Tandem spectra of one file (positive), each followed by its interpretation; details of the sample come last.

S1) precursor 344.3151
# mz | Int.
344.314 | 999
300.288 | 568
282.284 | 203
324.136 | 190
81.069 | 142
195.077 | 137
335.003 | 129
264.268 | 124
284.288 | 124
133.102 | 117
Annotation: Ion formula C20H42NO3+; adduct and structure open. Observed at 424 s.

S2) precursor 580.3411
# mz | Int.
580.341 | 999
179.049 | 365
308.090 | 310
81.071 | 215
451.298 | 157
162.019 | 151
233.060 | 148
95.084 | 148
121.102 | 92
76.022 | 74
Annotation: [M+H]+ of C30H49N3O6S; a weak lead is CC(C)=CCCC(C)=CCCC(C)=CCCC(C)=CCSCC(NC(=O)CCC(N)C(=O)O)C(=O)NCC(=O)O or something close to it. Likely class: Carboxylic acids and derivatives. Confidence 0.61. Observed at 425 s.
Possible structures for C30H49N3O6S [M+H]+ (probability): 0.61 CC(C)=CCCC(C)=CCCC(C)=CCCC(C)=CCSCC(NC(=O)CCC(N)C(=O)O)C(=O)NCC(=O)O; 0.09 CC(C)=CCCC(C)=CCCC(C)=CCCC(C)=CCNC(CCC(=O)NC(CS)C(=O)NCC(=O)O)C(=O)O; 0.30 other
Peak assignments: 76.022 C2H6NS+; 95.084 C7H11+; 179.049 C13H7O+; 233.060 C11H11N3OS+•; 451.298 C25H43N2O3S+; 580.341 C30H50N3O6S+ (precursor)

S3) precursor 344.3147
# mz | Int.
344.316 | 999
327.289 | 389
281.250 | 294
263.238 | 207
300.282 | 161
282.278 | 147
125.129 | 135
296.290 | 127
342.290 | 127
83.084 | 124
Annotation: Ion formula C20H42NO3+; adduct and structure open. Observed at 426 s.

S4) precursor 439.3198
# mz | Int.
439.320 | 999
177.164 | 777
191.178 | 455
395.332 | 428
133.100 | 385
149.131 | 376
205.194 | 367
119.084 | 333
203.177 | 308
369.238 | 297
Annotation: Ion formula C29H43O3+; adduct and structure open. Observed at 427 s.

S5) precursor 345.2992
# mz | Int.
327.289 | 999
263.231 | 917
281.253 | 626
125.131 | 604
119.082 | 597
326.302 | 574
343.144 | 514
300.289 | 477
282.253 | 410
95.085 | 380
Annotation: Ion formula C20H41O4+; adduct and structure open. Much of the strong signal is not assigned to this ion. Observed at 428 s.

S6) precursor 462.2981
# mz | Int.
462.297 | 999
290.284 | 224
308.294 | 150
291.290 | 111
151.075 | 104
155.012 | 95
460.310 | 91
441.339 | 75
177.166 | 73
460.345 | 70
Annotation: Best ion formula, uncertain: C23H45NO6P+. A better scan would help confirm this. Confidence 0.89. Observed at 428 s.
Peak assignments: 151.075 C9H11O2+; 290.284 C20H36N+; 308.294 C20H38NO+; 462.297 C23H45NO6P+ (precursor)

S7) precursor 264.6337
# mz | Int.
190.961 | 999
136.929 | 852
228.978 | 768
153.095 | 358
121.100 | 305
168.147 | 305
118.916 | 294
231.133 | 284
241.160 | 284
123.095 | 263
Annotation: Reads as inorganic or metal-containing ion. A better scan would help confirm this. Confidence 0.78. Observed at 432 s.

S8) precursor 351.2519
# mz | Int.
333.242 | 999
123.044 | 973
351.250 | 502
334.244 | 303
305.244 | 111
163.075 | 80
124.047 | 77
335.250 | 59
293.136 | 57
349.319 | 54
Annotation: Ion C21H35O4+, likely [M+H]+ of C21H34O4; structure open. A better scan would help confirm this. Confidence 0.76. Observed at 433 s.
Peak assignments: 123.044 C7H7O2+; 163.075 C10H11O2+; 333.242 C21H33O3+ loss of H2O; 351.250 C21H35O4+ (precursor)

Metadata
Species: Mus musculus
Instrument: maXis
Treatment: saline, Streptococcus
Material: feces
Data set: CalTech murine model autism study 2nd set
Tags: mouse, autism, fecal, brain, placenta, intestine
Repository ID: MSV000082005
